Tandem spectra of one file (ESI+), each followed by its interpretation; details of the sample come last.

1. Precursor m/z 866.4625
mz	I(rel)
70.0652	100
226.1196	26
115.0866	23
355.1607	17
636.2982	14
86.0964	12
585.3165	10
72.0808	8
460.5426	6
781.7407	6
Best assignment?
Likely formula C39H63N9O13 ([M+H]+, ion C39H64N9O13+). Likely class: Polypeptides. (p = 0.80). Retention time: 4.6 min.
Assigned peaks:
  m/z 636.2982 C28H42N7O10+
  m/z 115.0866 C5H11N2O+
  m/z 86.0964 C5H12N+
  m/z 72.0808 C4H10N+
  m/z 70.0652 C4H8N+

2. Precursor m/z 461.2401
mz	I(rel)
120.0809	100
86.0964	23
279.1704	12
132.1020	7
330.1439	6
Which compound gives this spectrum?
Likely formula C23H32N4O6 ([M+H]+, ion C23H33N4O6+). (p = 0.87). Retention time: 4.7 min.
Assigned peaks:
  m/z 330.1439 C17H20N3O4+
  m/z 279.1704 C15H23N2O3+
  m/z 132.1020 C6H14NO2+
  m/z 120.0809 C8H10N+
  m/z 86.0964 C5H12N+
Ranked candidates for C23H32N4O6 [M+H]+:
  CC(C)CC(NC(=O)C(Cc1ccccc1)NC(=O)C(C)NC(=O)C1CCC(=O)N1)C(=O)O (in silico) (0.10)
  CCC(C)C(NC(=O)C(Cc1ccccc1)NC(=O)C(C)NC(=O)C1CCC(=O)N1)C(=O)O (in silico) (0.05)
  other (0.85)

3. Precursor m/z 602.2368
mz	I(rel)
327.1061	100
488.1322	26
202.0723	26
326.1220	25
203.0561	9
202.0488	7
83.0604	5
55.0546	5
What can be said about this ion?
Fragments with one fitting formula: 83.0604 C4H7N2+, 55.0546 C4H7+. Retention time: 7.2 min.

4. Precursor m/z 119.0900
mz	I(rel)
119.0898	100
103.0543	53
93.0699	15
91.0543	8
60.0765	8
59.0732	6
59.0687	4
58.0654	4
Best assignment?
Unknown. Retention time: 1.6 min.

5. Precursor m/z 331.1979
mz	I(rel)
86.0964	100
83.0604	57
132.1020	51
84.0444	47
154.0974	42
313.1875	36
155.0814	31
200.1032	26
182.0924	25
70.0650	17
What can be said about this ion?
Likely formula C14H26N4O5 ([M+H]+, ion C14H27N4O5+). A better scan would help confirm this. (p = 0.93). Retention time: 3.0 min.
Assigned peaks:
  m/z 313.1875 C14H25N4O4+ (loss of H2O)
  m/z 200.1032 C8H14N3O3+
  m/z 182.0924 C8H12N3O2+
  m/z 155.0814 C7H11N2O2+
  m/z 154.0974 C7H12N3O+
  m/z 132.1020 C6H14NO2+
  m/z 86.0964 C5H12N+
  m/z 84.0444 C4H6NO+
  m/z 83.0604 C4H7N2+
  m/z 70.0650 C4H8N+
Ranked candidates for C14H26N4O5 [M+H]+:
  Gln-Ala-Leu, CC(C)CC(NC(=O)C(C)NC(=O)C(N)CCC(N)=O)C(=O)O (0.10)
  other (0.90)

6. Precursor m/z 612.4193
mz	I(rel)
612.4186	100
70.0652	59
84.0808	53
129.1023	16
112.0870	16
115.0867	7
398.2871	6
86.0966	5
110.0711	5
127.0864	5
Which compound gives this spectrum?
Fragments with one fitting formula: 129.1023 C6H13N2O+, 127.0864 C6H11N2O+, 115.0867 C5H11N2O+, 112.0870 C5H10N3+, 110.0711 C5H8N3+, 86.0966 C5H12N+, 84.0808 C5H10N+, 70.0652 C4H8N+. Retention time: 3.0 min.

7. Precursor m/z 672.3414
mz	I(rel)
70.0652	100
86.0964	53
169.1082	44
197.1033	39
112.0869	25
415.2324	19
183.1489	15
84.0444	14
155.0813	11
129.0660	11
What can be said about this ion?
Fragments with one fitting formula: 169.1082 C7H13N4O+, 155.0813 C7H11N2O2+, 129.0660 C5H9N2O2+, 112.0869 C5H10N3+, 86.0964 C5H12N+, 84.0444 C4H6NO+, 70.0652 C4H8N+. Retention time: 4.3 min.

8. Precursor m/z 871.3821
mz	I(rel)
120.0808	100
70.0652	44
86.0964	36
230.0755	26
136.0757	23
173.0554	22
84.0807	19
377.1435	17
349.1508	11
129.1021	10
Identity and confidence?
Fragments with one fitting formula: 173.0554 C6H9N2O4+, 136.0757 C8H10NO+, 129.1021 C6H13N2O+, 120.0808 C8H10N+, 86.0964 C5H12N+, 84.0807 C5H10N+, 70.0652 C4H8N+. Retention time: 4.2 min.

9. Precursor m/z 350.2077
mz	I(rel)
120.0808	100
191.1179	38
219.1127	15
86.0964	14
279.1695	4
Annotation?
Tentatively Ala-Phe-Ile, CCC(C)C(NC(=O)C(Cc1ccccc1)NC(=O)C(C)N)C(=O)O or a related isomer (C18H27N3O4, [M+H]+). (p = 0.52). Retention time: 4.1 min.
Assigned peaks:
  m/z 279.1695 C15H23N2O3+ (loss of C3H5NO)
  m/z 219.1127 C12H15N2O2+
  m/z 191.1179 C11H15N2O+
  m/z 120.0808 C8H10N+
  m/z 86.0964 C5H12N+
Ranked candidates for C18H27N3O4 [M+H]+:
  Ala-Phe-Leu, CC(C)CC(NC(=O)C(Cc1ccccc1)NC(=O)C(C)N)C(=O)O (0.16)
  Ala-Phe-Ile, CCC(C)C(NC(=O)C(Cc1ccccc1)NC(=O)C(C)N)C(=O)O (0.12)
  other (0.72)

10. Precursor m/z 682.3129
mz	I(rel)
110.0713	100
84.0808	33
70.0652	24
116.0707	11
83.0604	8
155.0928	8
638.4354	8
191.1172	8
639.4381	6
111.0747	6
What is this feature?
Ranked ion formulas (unconfirmed): C27H48N5O15+ 0.11. Fragments with one fitting formula: 155.0928 C6H11N4O+, 116.0707 C5H10NO2+, 110.0713 C5H8N3+, 84.0808 C5H10N+, 83.0604 C4H7N2+, 70.0652 C4H8N+. Retention time: 3.0 min.

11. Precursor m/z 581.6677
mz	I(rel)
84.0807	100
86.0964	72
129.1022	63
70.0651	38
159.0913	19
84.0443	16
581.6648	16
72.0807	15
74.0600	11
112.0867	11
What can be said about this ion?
Fragments with one fitting formula: 159.0913 C10H11N2+, 129.1022 C6H13N2O+, 112.0867 C5H10N3+, 86.0964 C5H12N+, 84.0807 C5H10N+, 84.0443 C4H6NO+, 74.0600 C3H8NO+, 72.0807 C4H10N+, 70.0651 C4H8N+. Retention time: 4.2 min.

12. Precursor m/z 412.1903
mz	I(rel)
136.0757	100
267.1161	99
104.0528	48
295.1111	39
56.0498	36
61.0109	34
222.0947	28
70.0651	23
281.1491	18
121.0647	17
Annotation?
Likely Met-Tyr-Val, CSCCC(N)C(=O)NC(Cc1ccc(O)cc1)C(=O)NC(C(=O)O)C(C)C or a close isomer (C19H29N3O5S, [M+H]+). (p = 0.73). Retention time: 3.8 min.
Assigned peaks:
  m/z 295.1111 C14H19N2O3S+
  m/z 281.1491 C14H21N2O4+
  m/z 267.1161 C13H19N2O2S+
  m/z 222.0947 C12H16NOS+
  m/z 136.0757 C8H10NO+
  m/z 121.0647 C8H9O+
  m/z 104.0528 C4H10NS+
  m/z 70.0651 C4H8N+
  m/z 61.0109 C2H5S+
  m/z 56.0498 C3H6N+
Ranked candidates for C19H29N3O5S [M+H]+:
  Met-Tyr-Val, CSCCC(N)C(=O)NC(Cc1ccc(O)cc1)C(=O)NC(C(=O)O)C(C)C (0.73)
  other (0.27)

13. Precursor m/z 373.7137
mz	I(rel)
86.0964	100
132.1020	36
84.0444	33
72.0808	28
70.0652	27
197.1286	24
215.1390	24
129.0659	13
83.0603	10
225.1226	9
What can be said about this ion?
Fragments with one fitting formula: 132.1020 C6H14NO2+, 129.0659 C5H9N2O2+, 86.0964 C5H12N+, 84.0444 C4H6NO+, 83.0603 C4H7N2+, 72.0808 C4H10N+, 70.0652 C4H8N+. Retention time: 3.9 min.

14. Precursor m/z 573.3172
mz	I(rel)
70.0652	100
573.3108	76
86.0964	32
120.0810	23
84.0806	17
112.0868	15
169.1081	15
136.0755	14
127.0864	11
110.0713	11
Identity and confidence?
Fragments with one fitting formula: 169.1081 C7H13N4O+, 136.0755 C8H10NO+, 127.0864 C6H11N2O+, 120.0810 C8H10N+, 112.0868 C5H10N3+, 110.0713 C5H8N3+, 86.0964 C5H12N+, 84.0806 C5H10N+, 70.0652 C4H8N+. Retention time: 3.7 min.

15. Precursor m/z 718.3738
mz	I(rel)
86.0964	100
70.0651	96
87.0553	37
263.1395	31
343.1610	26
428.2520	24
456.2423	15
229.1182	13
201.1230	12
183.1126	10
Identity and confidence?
Ion formula probably C34H52N7O10+. A better scan would help confirm this. (p = 0.56). Retention time: 4.5 min.
Assigned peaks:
  m/z 456.2423 C15H34N7O9+
  m/z 263.1395 C14H19N2O3+
  m/z 229.1182 C10H17N2O4+
  m/z 201.1230 C9H17N2O3+
  m/z 183.1126 C9H15N2O2+
  m/z 87.0553 C3H7N2O+
  m/z 86.0964 C5H12N+
  m/z 70.0651 C4H8N+

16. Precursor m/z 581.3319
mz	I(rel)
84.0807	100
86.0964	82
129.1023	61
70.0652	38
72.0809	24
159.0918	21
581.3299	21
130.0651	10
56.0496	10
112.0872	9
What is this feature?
Fragments with one fitting formula: 159.0918 C10H11N2+, 130.0651 C9H8N+, 129.1023 C6H13N2O+, 112.0872 C5H10N3+, 86.0964 C5H12N+, 84.0807 C5H10N+, 72.0809 C4H10N+, 70.0652 C4H8N+, 56.0496 C3H6N+. Retention time: 4.2 min.

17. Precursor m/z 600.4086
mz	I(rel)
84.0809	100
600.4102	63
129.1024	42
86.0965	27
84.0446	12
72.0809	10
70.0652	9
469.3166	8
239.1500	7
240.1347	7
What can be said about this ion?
Likely formula C28H53N7O7 ([M+H]+, ion C28H54N7O7+). (p = 0.77). Retention time: 3.8 min.
Assigned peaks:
  m/z 600.4102 C28H54N7O7+ (precursor)
  m/z 240.1347 C11H18N3O3+
  m/z 239.1500 C11H19N4O2+
  m/z 129.1024 C6H13N2O+
  m/z 86.0965 C5H12N+
  m/z 84.0809 C5H10N+
  m/z 84.0446 C4H6NO+
  m/z 72.0809 C4H10N+
  m/z 70.0652 C4H8N+

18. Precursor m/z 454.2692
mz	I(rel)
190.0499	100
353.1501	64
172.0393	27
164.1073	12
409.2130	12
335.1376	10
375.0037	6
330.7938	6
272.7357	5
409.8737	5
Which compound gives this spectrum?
Ranked ion formulas (unconfirmed): C26H36N3O4+ 0.10. Fragments with one fitting formula: 164.1073 C10H14NO+. Retention time: 6.2 min.

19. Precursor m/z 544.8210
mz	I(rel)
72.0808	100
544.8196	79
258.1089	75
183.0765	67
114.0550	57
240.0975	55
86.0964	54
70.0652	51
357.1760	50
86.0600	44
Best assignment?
Fragments with one fitting formula: 114.0550 C5H8NO2+, 86.0964 C5H12N+, 86.0600 C4H8NO+, 72.0808 C4H10N+, 70.0652 C4H8N+. Retention time: 3.9 min.

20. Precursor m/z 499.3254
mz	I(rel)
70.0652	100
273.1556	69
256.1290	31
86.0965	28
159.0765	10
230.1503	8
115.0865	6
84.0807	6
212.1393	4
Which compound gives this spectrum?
Fragments with one fitting formula: 159.0765 C6H11N2O3+, 115.0865 C5H11N2O+, 86.0965 C5H12N+, 84.0807 C5H10N+, 70.0652 C4H8N+. Retention time: 3.5 min.

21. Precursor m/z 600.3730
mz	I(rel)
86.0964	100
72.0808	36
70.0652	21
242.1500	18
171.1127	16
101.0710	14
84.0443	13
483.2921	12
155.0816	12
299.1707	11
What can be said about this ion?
Likely formula C27H49N7O8 ([M+H]+, ion C27H50N7O8+). (p = 0.73). Retention time: 3.9 min.
Assigned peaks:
  m/z 483.2921 C22H39N6O6+
  m/z 242.1500 C11H20N3O3+
  m/z 171.1127 C8H15N2O2+
  m/z 155.0816 C7H11N2O2+
  m/z 101.0710 C4H9N2O+
  m/z 86.0964 C5H12N+
  m/z 84.0443 C4H6NO+
  m/z 72.0808 C4H10N+
  m/z 70.0652 C4H8N+

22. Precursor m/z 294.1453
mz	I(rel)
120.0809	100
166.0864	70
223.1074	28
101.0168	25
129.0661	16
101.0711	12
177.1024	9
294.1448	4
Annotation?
Likely Ala-Gly-Phe, CC(N)C(=O)NCC(=O)NC(Cc1ccccc1)C(=O)O or a close isomer (C14H19N3O4, [M+H]+). (p = 0.75). Retention time: 3.3 min.
Assigned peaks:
  m/z 294.1448 C14H20N3O4+ (precursor)
  m/z 223.1074 C11H15N2O3+ (loss of C3H5NO)
  m/z 177.1024 C10H13N2O+
  m/z 166.0864 C9H12NO2+
  m/z 129.0661 C5H9N2O2+
  m/z 120.0809 C8H10N+
  m/z 101.0711 C4H9N2O+
Ranked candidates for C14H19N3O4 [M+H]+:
  Ala-Gly-Phe, CC(N)C(=O)NCC(=O)NC(Cc1ccccc1)C(=O)O (0.75)
  other (0.25)

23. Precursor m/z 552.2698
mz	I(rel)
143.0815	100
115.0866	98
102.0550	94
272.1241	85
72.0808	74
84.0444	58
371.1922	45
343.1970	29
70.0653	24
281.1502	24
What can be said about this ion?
Fragments with one fitting formula: 143.0815 C6H11N2O2+, 115.0866 C5H11N2O+, 102.0550 C4H8NO2+, 84.0444 C4H6NO+, 72.0808 C4H10N+, 70.0653 C4H8N+. Retention time: 3.4 min.

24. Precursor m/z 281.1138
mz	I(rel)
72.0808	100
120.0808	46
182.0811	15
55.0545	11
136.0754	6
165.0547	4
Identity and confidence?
Ranked ion formulas (unconfirmed): C13H17N2O5+ 0.84. If right, neutral C13H16N2O5, [M+H]+. Assuming C13H17N2O5+: main product ions: 182.0811 C9H12NO3+, 165.0547 C9H9O3+, 136.0754 C8H10NO+, 120.0808 C8H10N+, 72.0808 C4H10N+, 55.0545 C4H7+. Retention time: 1.5 min.

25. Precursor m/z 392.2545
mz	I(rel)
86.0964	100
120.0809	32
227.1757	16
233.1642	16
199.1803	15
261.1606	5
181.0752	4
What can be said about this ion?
Tentatively Leu-Leu-Phe, CC(C)CC(N)C(=O)NC(CC(C)C)C(=O)NC(Cc1ccccc1)C(=O)O or a related isomer (C21H33N3O4, [M+H]+). (p = 0.52). Retention time: 4.6 min.
Assigned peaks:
  m/z 261.1606 C15H21N2O2+
  m/z 233.1642 C14H21N2O+
  m/z 227.1757 C12H23N2O2+
  m/z 199.1803 C11H23N2O+
  m/z 181.0752 C12H9N2+
  m/z 120.0809 C8H10N+
  m/z 86.0964 C5H12N+
Ranked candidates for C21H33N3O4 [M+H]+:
  Leu-Leu-Phe, CC(C)CC(N)C(=O)NC(CC(C)C)C(=O)NC(Cc1ccccc1)C(=O)O (0.21)
  Ile-Leu-Phe, CCC(C)C(N)C(=O)NC(CC(C)C)C(=O)NC(Cc1ccccc1)C(=O)O (0.05)
  Leu-Ile-Phe, CCC(C)C(NC(=O)C(N)CC(C)C)C(=O)NC(Cc1ccccc1)C(=O)O (0.05)
  Ile-Ile-Phe, CCC(C)C(N)C(=O)NC(C(=O)NC(Cc1ccccc1)C(=O)O)C(C)CC (0.04)
  other (0.65)

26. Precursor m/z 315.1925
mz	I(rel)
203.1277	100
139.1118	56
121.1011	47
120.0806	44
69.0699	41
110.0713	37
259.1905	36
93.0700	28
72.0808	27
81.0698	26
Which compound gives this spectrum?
Ranked ion formulas (unconfirmed): C15H27N2O5+ 0.12. Fragments with one fitting formula: 139.1118 C9H15O+, 121.1011 C9H13+, 120.0806 C8H10N+, 110.0713 C5H8N3+, 93.0700 C7H9+, 81.0698 C6H9+, 72.0808 C4H10N+, 69.0699 C5H9+. Retention time: 3.5 min.

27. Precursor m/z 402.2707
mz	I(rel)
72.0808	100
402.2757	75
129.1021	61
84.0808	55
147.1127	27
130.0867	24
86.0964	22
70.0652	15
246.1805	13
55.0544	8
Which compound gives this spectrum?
Ranked ion formulas (unconfirmed): C18H36N5O5+ 0.23. Fragments with one fitting formula: 147.1127 C6H15N2O2+, 130.0867 C6H12NO2+, 129.1021 C6H13N2O+, 86.0964 C5H12N+, 84.0808 C5H10N+, 72.0808 C4H10N+, 70.0652 C4H8N+, 55.0544 C4H7+. Retention time: 1.1 min.

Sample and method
Species: Homo sapiens
Instrument: Q Exactive
Sample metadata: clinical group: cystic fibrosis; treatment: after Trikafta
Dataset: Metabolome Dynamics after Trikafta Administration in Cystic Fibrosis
